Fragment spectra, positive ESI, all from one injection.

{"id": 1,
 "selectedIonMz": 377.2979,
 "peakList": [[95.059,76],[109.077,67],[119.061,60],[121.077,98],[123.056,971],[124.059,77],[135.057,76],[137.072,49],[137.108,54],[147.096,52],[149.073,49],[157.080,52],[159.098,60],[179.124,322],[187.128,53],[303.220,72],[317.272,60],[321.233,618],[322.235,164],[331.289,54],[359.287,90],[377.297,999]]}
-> Fragments with one fitting formula: 137.108 C8H13N2+, 123.056 C6H7N2O+, 119.061 C7H7N2+. Elutes at 8.1 min.

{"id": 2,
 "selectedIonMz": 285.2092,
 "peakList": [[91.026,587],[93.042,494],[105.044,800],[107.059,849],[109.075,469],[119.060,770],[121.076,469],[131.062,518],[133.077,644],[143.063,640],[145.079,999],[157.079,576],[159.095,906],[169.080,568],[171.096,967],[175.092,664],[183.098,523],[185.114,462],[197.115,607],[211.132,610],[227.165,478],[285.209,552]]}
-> Fragments with one fitting formula: 121.076 C7H9N2+. Elutes at 8.1 min.

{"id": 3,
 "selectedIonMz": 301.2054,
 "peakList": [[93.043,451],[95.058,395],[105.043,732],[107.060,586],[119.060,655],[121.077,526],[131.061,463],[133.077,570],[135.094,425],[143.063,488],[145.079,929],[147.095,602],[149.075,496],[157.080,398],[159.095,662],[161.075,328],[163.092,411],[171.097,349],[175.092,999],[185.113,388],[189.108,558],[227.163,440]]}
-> Unknown. Elutes at 8.3 min.

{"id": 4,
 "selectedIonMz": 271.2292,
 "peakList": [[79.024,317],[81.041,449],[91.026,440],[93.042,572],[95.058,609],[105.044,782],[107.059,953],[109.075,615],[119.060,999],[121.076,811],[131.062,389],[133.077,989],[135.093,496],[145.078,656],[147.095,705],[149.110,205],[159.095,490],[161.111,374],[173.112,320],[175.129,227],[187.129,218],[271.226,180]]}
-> Unknown. Elutes at 8.3 min.

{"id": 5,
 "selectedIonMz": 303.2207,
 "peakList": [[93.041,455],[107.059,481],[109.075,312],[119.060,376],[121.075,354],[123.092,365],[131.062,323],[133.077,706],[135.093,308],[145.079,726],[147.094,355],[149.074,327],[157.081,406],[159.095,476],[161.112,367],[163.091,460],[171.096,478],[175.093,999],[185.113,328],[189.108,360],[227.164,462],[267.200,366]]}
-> Neutral losses: 2 H2O to 267.200. Elutes at 8.3 min.

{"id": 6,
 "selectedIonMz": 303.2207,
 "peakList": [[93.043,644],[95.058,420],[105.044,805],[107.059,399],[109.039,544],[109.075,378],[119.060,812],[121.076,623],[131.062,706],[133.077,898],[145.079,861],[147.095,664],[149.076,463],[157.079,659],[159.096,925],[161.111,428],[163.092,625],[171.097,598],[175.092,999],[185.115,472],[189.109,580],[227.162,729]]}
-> Not annotated. Elutes at 8.4 min.

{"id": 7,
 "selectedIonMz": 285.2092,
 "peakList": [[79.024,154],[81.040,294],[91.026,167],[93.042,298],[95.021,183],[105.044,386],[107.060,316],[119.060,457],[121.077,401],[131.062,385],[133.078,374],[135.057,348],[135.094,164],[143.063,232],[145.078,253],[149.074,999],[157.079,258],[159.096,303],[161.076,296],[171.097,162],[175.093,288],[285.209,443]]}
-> Unassigned. Elutes at 8.3 min.

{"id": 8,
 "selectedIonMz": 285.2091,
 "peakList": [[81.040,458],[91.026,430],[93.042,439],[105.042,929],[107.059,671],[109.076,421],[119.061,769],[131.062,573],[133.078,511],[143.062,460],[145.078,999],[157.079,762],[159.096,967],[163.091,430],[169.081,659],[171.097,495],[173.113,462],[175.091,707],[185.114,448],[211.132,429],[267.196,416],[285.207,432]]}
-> Fragments with one fitting formula: 119.061 C7H7N2+, 109.076 C6H9N2+. Elutes at 7.9 min.

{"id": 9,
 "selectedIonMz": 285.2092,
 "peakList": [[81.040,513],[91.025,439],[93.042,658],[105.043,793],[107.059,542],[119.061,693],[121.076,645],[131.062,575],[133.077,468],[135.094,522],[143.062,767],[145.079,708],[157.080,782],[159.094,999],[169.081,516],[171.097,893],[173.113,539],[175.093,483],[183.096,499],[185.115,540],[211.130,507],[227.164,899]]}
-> Fragments with one fitting formula: 121.076 C7H9N2+, 119.061 C7H7N2+. Elutes at 8.1 min.

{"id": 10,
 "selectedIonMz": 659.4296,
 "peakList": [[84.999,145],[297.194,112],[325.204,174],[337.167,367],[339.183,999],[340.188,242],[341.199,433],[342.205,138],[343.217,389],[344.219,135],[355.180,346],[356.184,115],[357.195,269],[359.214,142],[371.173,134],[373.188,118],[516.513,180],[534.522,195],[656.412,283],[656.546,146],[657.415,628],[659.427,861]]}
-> Tentative composition C40H60NaO6+. This scan alone may not settle the call. Elutes at 8.2 min.

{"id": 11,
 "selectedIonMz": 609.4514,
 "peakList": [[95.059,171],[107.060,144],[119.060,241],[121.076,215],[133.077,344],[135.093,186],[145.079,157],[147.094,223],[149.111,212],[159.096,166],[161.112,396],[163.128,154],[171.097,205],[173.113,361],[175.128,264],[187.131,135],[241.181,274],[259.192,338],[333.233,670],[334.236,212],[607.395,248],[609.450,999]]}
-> Fragments with one fitting formula: 121.076 C7H9N2+, 119.060 C7H7N2+. Elutes at 8.0 min.

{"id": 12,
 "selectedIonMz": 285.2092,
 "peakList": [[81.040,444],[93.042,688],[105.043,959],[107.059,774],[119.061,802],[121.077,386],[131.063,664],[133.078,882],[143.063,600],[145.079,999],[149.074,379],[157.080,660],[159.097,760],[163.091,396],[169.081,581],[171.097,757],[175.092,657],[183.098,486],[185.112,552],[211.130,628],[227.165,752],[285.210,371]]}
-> Fragments with one fitting formula: 121.077 C7H9N2+. Elutes at 7.9 min.

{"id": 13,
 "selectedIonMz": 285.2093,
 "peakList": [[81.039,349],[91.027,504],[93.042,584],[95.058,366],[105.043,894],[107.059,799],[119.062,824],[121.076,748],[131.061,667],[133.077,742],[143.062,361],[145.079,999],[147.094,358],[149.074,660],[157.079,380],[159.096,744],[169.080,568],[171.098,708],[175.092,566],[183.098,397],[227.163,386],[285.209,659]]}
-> Fragments with one fitting formula: 121.076 C7H9N2+. Elutes at 8.3 min.

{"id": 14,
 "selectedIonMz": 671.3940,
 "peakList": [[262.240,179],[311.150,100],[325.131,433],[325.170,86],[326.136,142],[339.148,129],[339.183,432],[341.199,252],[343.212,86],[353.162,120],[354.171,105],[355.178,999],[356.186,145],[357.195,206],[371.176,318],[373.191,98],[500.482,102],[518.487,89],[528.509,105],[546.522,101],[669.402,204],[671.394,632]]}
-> Tentative formulas, best first: C34H59N2O9S+ (77% of fragment height). Elutes at 7.9 min.

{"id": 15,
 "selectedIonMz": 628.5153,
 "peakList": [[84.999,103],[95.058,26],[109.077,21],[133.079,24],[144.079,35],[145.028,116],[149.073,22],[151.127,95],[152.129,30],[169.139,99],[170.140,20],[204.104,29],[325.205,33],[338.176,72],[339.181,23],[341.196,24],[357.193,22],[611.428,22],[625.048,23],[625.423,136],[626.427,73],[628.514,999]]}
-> Unknown. Elutes at 8.2 min.

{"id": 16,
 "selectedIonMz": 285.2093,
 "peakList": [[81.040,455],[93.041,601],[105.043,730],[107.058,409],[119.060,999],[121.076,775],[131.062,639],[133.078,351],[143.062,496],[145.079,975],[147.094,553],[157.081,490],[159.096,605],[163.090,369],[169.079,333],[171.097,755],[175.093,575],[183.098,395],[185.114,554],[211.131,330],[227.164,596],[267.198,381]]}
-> Neutral losses: H2O to 267.198. Elutes at 8.1 min.

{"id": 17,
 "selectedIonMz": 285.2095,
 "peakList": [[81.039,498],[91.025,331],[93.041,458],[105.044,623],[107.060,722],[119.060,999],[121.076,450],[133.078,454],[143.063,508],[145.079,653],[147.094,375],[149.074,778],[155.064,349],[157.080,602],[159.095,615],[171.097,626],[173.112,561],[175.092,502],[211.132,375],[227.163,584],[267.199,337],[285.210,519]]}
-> Neutral losses: H2O to 267.199. Elutes at 8.3 min.

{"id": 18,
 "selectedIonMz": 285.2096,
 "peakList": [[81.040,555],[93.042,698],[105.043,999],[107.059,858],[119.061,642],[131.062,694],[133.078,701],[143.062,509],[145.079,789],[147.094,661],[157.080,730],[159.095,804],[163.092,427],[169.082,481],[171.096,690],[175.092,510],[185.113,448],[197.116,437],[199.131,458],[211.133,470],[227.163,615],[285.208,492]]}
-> Unknown. Elutes at 7.8 min.

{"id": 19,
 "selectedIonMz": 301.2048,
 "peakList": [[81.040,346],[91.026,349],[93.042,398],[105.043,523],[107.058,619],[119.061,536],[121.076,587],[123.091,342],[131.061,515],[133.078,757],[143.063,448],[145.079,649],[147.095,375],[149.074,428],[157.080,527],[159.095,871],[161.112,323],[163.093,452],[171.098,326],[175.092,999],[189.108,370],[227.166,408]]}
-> Fragments with one fitting formula: 123.091 C7H11N2+. Elutes at 8.3 min.

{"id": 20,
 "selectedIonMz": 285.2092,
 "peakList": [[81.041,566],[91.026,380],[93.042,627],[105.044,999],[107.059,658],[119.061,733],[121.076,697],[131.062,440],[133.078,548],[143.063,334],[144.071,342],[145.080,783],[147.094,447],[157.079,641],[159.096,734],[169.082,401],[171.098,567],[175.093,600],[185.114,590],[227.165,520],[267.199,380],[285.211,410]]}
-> Neutral losses: H2O to 267.199. Fragments with one fitting formula: 121.076 C7H9N2+, 119.061 C7H7N2+. Elutes at 7.9 min.

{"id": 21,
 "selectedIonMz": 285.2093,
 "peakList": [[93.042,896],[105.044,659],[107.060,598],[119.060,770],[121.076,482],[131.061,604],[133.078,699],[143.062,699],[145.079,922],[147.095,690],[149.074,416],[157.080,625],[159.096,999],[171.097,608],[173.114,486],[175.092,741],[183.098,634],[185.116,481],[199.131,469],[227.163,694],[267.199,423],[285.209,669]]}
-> Neutral losses: H2O to 267.199. Fragments with one fitting formula: 121.076 C7H9N2+, 119.060 C7H7N2+. Elutes at 8.0 min.

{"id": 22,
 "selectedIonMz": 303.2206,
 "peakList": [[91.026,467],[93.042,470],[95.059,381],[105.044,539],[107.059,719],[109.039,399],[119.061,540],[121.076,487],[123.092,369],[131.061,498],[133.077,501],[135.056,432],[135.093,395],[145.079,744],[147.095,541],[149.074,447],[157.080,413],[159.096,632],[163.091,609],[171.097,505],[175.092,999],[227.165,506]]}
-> Unassigned. Elutes at 8.4 min.

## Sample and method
Organism or sample type: Sarcophyton trocheliophorum
Instrument: maXis
Material: soft coral crude extract
Method: C18 reverse phase, ESI positive, maXis
Latitude and longitude as deposited: 7.70 N, 134.56 E
Extract: dichloromethane-methanol (1:1)
Project: Sarcophyton coral samples from Palau
Repository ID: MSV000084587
